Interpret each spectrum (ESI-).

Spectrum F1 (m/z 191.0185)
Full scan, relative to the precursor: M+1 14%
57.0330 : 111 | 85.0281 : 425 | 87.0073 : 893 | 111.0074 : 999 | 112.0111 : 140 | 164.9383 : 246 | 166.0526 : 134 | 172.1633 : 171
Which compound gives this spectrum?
Ion formula C6H7O7-; adduct and structure open. This scan alone may not settle the call. Some main peaks are unassigned, so the spectrum may be mixed. Retention 17.1 min. CE 35.

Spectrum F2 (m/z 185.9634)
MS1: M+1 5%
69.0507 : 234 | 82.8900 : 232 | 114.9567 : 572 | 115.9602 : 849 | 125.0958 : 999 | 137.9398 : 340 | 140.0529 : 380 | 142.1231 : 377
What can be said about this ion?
Reads as inorganic or metal-containing ion. This scan alone may not settle the call. Retention 17.2 min. CE 35.

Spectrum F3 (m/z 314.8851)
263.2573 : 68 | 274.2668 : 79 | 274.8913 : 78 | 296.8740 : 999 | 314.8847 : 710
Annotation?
Reads as inorganic or metal-containing ion. Retention 17.2 min. CE 35.

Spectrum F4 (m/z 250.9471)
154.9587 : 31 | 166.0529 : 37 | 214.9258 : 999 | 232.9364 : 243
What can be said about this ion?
Reads as inorganic or metal-containing ion. Retention 17.3 min. CE 35.

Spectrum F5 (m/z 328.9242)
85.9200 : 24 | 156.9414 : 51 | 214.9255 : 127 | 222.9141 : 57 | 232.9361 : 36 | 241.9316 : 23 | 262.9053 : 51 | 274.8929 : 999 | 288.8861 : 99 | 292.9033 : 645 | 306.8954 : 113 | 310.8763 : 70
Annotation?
Reads as inorganic or metal-containing ion. Retention 17.3 min. CE 35.

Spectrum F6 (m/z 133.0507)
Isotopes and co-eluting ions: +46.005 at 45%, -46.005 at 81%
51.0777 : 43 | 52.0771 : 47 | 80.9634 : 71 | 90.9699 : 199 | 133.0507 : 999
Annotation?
Tentative composition C5H9O4-. Retention 17.4 min. CE 35.

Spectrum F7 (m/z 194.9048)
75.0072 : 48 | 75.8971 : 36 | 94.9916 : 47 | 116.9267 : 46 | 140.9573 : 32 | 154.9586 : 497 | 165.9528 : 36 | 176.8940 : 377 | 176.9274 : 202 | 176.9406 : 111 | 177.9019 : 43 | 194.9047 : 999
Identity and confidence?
Reads as inorganic or metal-containing ion. The spectrum may be mixed. Retention 17.4 min. CE 35.

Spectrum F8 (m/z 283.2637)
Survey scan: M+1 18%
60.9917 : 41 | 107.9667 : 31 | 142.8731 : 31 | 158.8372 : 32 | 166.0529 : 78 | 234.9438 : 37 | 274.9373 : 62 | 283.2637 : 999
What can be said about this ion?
Tentative composition C18H35O2-. Retention 17.5 min. CE 35.

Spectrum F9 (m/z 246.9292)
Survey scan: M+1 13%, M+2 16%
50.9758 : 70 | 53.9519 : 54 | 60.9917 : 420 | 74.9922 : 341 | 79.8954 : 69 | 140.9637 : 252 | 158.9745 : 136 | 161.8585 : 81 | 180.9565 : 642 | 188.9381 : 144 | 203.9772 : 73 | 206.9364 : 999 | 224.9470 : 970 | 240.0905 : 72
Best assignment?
Reads as inorganic or metal-containing ion. Retention 17.5 min. CE 35.

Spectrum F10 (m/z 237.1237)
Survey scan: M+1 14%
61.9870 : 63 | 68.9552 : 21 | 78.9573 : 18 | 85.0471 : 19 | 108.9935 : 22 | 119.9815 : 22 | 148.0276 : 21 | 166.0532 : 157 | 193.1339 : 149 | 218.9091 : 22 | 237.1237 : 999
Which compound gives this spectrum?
Tentative composition C12H17N2O3-. This scan alone may not settle the call. Retention 17.6 min. CE 35.

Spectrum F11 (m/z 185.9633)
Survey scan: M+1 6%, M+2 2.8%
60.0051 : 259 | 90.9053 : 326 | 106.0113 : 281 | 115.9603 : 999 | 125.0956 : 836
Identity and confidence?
Reads as inorganic or metal-containing ion. This scan alone may not settle the call. Retention 17.6 min. CE 35.

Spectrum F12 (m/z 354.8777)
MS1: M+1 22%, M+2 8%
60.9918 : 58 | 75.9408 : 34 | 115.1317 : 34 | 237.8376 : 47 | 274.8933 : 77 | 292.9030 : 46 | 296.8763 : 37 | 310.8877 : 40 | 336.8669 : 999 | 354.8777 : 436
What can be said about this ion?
Reads as inorganic or metal-containing ion. Retention 17.6 min. CE 35.

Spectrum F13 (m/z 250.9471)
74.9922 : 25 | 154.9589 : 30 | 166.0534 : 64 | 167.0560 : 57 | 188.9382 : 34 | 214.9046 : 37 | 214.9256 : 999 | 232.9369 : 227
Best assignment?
Reads as inorganic or metal-containing ion. Retention 17.7 min. CE 35.

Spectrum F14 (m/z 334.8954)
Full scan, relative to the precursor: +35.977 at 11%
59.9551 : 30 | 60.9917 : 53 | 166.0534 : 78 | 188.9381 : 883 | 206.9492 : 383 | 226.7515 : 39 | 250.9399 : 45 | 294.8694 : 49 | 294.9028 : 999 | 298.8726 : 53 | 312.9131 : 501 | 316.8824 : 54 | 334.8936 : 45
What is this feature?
Reads as inorganic or metal-containing ion. Retention 17.7 min. CE 35.

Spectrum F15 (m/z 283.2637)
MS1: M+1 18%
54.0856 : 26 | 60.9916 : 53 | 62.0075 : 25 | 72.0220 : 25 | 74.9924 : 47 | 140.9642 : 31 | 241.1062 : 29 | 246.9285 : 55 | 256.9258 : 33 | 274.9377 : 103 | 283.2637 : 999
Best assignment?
Tentative composition C18H35O2-. Retention 17.9 min. CE 35.

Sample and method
Organism or sample type: Mus musculus
Mass spectrometer: Thermo Q Exactive Orbitrap
Treatment: 13C-glucose infusion of dam for 3 hours
Genotype: wild type dam
Health: normal pregnancy (euglycemic)
Material: fetal brain
Time: embryonic day 15
Dataset: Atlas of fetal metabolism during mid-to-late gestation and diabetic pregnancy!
